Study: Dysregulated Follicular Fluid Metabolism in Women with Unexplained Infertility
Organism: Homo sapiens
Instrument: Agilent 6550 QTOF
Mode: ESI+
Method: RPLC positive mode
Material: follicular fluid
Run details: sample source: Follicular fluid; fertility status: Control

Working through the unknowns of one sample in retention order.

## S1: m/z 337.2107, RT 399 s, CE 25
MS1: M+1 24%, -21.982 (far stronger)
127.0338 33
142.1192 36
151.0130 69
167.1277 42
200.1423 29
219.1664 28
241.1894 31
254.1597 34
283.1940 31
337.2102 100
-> Ion formula C21H30NaO2+; adduct and structure open. Another ion of the same compound would help confirm this.

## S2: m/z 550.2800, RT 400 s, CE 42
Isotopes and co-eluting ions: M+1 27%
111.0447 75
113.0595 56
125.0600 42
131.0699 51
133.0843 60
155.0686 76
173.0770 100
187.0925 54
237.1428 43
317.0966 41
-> No annotation.

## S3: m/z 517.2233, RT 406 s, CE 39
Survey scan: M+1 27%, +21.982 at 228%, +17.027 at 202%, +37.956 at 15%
101.0591 14 C5H9O2+
105.0681 10 C8H9+
111.0419 57 C6H7O2+
113.0576 14 C6H9O2+
127.0712 12
155.0681 100 C8H11O3+
173.0786 87 C8H13O4+
174.0848 11
399.1791 69 C16H31O11+
400.1792 13
-> C24H37O12+; most likely C24H36O12 as [M+H]+. No structure assigned. Estimated probability 0.74.
Candidates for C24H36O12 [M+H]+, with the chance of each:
O=C1CCCCC(=O)OCCOC(=O)CCCCC(=O)OCCOC(=O)CCCCC(=O)OCCO1 (in silico) (0.17)
something else (0.83)

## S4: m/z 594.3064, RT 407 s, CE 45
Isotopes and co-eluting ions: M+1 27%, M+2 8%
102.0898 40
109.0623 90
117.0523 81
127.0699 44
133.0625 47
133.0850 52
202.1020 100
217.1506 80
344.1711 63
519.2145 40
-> Small ions: 133.0850 C6H13O3+, 117.0523 C5H9O3+.

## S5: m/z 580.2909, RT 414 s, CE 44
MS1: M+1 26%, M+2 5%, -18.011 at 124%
111.0420 66 C6H7O2+
155.0675 100 C8H11O3+
163.0998 27
173.0809 71 C11H11NO+•
174.0839 45
195.0625 44 C10H11O4+
217.1035 36 C10H17O5+
301.1355 72
324.1295 33
417.1047 23
-> Ion formula probably C26H46NO13+. Estimated probability 0.59.

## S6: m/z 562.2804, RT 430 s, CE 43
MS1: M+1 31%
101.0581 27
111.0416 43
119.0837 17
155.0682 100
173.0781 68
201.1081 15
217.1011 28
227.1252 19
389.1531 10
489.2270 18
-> Small ions: 119.0837 C9H11+.

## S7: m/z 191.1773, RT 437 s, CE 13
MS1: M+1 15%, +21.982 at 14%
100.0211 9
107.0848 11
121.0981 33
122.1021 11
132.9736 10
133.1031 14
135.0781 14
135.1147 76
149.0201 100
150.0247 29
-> Ion formula C14H23+; adduct and structure open. A better scan would help confirm this. Much of the strong signal is not assigned to this ion.

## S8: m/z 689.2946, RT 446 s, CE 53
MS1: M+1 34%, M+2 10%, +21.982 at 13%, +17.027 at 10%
111.0422 24 C6H7O2+
122.0836 4
129.0520 5
155.0682 100 C8H11O3+
173.0786 68 C8H13O4+
217.1075 6
288.1282 5
398.2329 4
-> Ion formula probably C32H49O16+. Estimated probability 0.75.

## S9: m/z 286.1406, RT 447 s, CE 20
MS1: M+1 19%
102.0897 6 C5H12NO+
109.1003 6 C8H13+
112.0742 10 C6H10NO+ (piece *C(=O)N1CCCCC1)
115.0527 22 C9H7+
135.0425 34 C8H7O2+
143.0461 10
171.0440 10
201.0521 100 C12H9O3+ (piece *C(=O)C=CC=Cc1ccc2c(c1)OCO2)
240.2273 6
286.1405 21 C17H20NO3+ precursor
-> Likely Piperine, O=C(C=CC=Cc1ccc2c(c1)OCO2)N1CCCCC1 (C17H19NO3, [M+H]+). Likely class: Benzodioxoles. Estimated probability 0.90.
Candidates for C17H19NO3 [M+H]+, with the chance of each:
Piperine, O=C(C=CC=Cc1ccc2c(c1)OCO2)N1CCCCC1 (0.90)
something else (0.10)

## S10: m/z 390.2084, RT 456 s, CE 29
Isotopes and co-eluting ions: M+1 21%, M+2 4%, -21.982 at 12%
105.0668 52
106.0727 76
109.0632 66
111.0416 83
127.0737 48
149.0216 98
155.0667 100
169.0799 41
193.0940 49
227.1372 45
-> Ion formula probably C18H32NO8+. The call may need more than this one scan. Much of the strong signal is not assigned to this ion.

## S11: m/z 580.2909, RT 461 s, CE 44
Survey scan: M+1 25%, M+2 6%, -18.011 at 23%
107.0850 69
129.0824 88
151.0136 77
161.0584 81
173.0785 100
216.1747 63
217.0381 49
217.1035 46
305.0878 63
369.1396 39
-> Small ions: 107.0850 C8H11+.

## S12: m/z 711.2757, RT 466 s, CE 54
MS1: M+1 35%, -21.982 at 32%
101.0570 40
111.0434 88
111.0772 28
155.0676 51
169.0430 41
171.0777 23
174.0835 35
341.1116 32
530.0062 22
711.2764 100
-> Small ions: 111.0434 C6H7O2+. Candidate ion formulas, none certain: C40H40N4NaO7+ 0.10.

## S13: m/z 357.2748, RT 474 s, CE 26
107.0837 26 C8H11+
109.0634 100 C7H9O+
109.0993 42 C8H13+
123.0783 19 C8H11O+
128.0689 61
147.1169 15
149.1311 14 C11H17+
161.1292 25
201.1613 17 C15H21+
315.2295 25 C21H31O2+ (C3H6 lost)
-> Ion formula C24H37O2+; adduct and structure open. A better scan would help confirm this. Estimated probability 0.90.
Candidates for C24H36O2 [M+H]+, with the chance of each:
CC(CCC(=O)O)C1CCC2C3CC=C4C=CCCC4(C)C3CCC12C (0.21)
CC(CCC=O)C1CCC2C3CCC4=CC(=O)CCC4(C)C3CCC12C (0.12)
something else (0.67)

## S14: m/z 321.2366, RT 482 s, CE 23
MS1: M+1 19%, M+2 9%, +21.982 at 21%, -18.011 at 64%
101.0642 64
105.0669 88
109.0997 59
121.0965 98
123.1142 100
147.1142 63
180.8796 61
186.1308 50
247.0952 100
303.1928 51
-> Small ions: 109.0997 C8H13+.

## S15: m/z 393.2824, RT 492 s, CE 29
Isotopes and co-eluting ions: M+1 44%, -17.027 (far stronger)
149.0234 6
155.0679 7 C8H11O3+
209.1258 9 C11H17N2O2+
292.2009 9
293.1828 11 C16H25N2O3+
302.1815 12
376.2542 100 C21H34N3O3+ (NH3 lost)
377.2584 27
-> C21H37N4O3+; most likely C21H33N3O3 as [M+NH4]+. No structure assigned. Likely class: Benzene and substituted derivatives. Estimated probability 0.86.
Candidates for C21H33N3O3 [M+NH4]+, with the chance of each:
CC(C)(C)C(=O)Nc1cc(NC(=O)C(C)(C)C)cc(NC(=O)C(C)(C)C)c1 (0.52)
N-[3,5-bis(2-methylbutanoylamino)phenyl]-2-methylbutanamide, CCC(C)C(=O)Nc1cc(NC(=O)C(C)CC)cc(NC(=O)C(C)CC)c1 (0.05)
something else (0.43)

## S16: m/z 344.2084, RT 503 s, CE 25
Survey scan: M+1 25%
109.0992 1 C8H13+
215.0261 1
223.1178 1
237.1351 2 C16H17N2+
240.2278 1
299.1505 1 C21H19N2+ (C2H7N lost)
314.1688 1
328.1755 6 C22H22N3+ (CH4 lost)
329.1828 4 C22H23N3+•
344.2080 100 C23H26N3+ precursor
-> Likely Methyl violet 2B free base, CN(C)c1ccc(C(=C2C=CC(=N)C=C2)c2ccc(N(C)C)cc2)cc1 (C23H25N3, [M+H]+). Estimated probability 0.70.
Candidates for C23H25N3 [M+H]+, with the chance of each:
Methyl violet 2B free base, CN(C)c1ccc(C(=C2C=CC(=N)C=C2)c2ccc(N(C)C)cc2)cc1 (0.70)
something else (0.30)

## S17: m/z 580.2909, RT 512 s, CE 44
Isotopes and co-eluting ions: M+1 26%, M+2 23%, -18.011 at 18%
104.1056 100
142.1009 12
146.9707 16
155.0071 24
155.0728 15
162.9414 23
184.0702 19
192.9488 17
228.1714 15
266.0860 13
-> Small ions: 104.1056 C5H14NO+.

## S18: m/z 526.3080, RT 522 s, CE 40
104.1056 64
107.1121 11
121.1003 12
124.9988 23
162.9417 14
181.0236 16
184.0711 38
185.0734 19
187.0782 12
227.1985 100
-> Small ions: 121.1003 C9H13+, 104.1056 C5H14NO+.

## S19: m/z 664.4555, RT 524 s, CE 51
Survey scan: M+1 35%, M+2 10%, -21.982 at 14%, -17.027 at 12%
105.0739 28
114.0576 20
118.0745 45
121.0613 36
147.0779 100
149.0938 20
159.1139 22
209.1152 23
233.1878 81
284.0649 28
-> Ion formula probably C42H64O4P+. What was isolated is the M+1 isotope of that ion.

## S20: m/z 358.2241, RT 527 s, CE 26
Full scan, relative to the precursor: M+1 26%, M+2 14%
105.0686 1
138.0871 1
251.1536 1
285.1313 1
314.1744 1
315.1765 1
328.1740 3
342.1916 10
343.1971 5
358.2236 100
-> Small ions: 105.0686 C8H9+.

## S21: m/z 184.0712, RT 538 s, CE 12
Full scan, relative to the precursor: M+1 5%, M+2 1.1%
124.9983 61 C2H6O4P+ (C3H9N lost)
184.0707 100 C5H15NO4P+ precursor
-> Ion formula C5H15NO4P+; adduct and structure open. A better scan would help confirm this. Estimated probability 0.98.

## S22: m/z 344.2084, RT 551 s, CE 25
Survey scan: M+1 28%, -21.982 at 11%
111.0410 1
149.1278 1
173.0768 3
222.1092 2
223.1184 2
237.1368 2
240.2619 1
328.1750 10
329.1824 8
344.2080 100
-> Ion formula C23H26N3+; adduct and structure open. A better scan would help confirm this.

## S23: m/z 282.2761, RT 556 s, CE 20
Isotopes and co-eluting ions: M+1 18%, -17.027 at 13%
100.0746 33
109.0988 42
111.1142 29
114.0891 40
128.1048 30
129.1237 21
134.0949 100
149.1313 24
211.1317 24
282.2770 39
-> Ion formula C18H36NO+; adduct and structure open. Possibly formed in the source.

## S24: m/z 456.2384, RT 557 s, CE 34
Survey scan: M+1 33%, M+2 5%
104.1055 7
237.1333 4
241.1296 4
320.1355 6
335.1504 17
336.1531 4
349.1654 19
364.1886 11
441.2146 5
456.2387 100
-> Small ions: 104.1055 C5H14NO+.

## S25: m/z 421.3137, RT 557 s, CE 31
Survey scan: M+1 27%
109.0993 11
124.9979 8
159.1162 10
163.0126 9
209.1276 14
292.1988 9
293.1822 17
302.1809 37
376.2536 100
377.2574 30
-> Neutral losses: C2H7N to 376.2536. Small ions: 109.0993 C8H13+.

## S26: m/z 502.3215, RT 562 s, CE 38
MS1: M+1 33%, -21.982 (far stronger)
104.1053 100 C5H14NO+
105.1064 8
106.1117 7
127.0023 19
146.9786 12
184.0689 9
186.0726 11
188.0791 11
443.2447 9
471.2174 7
-> A weak lead: LPC O-16:1, C24H50NO6P, [M+Na]+. Estimated probability 0.58.

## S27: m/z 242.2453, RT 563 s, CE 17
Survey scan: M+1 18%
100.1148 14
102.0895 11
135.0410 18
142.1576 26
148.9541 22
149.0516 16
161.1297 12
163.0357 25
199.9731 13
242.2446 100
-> Ion formula probably C15H32NO+.

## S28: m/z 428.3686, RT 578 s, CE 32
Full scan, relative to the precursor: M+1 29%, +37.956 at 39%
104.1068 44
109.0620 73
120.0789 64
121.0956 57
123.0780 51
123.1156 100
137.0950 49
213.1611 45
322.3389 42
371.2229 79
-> Small ions: 137.0950 C9H13O+, 123.1156 C9H15+, 121.0956 C4H13N2O2+, 120.0789 C8H10N+, 104.1068 C5H14NO+.

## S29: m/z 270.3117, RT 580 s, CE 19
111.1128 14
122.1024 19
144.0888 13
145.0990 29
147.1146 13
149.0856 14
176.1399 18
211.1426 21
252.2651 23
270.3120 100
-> Ion formula probably C18H40N+. Possibly formed in the source. The spectrum may be mixed.

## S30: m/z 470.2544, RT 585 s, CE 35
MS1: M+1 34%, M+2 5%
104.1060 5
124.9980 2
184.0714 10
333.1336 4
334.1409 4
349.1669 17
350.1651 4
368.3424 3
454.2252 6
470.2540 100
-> Small ions: 104.1060 C5H14NO+.

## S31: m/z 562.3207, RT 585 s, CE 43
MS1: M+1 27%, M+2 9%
104.1058 100 C5H14NO+
131.0819 7
133.0631 4 C9H9O+
138.9970 5
155.0664 5
184.0692 9
262.0269 5
315.9550 5
337.9301 5
340.3161 6 C21H42NO2+
-> Probably LPC 18:0 or its isomer PC O-18:0, C26H54NO7P, as [M+K]+. Another ion of the same compound would help confirm this. Estimated probability 0.79.

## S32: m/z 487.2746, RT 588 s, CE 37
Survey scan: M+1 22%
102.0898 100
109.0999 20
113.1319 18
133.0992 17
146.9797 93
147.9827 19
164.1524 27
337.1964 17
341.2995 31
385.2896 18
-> Small ions: 133.0992 C10H13+, 113.1319 C8H17+, 109.0999 C8H13+.

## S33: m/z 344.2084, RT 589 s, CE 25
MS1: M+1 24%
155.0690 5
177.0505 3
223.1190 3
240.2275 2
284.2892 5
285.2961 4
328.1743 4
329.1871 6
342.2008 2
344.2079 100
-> Ion formula probably C23H26N3+.

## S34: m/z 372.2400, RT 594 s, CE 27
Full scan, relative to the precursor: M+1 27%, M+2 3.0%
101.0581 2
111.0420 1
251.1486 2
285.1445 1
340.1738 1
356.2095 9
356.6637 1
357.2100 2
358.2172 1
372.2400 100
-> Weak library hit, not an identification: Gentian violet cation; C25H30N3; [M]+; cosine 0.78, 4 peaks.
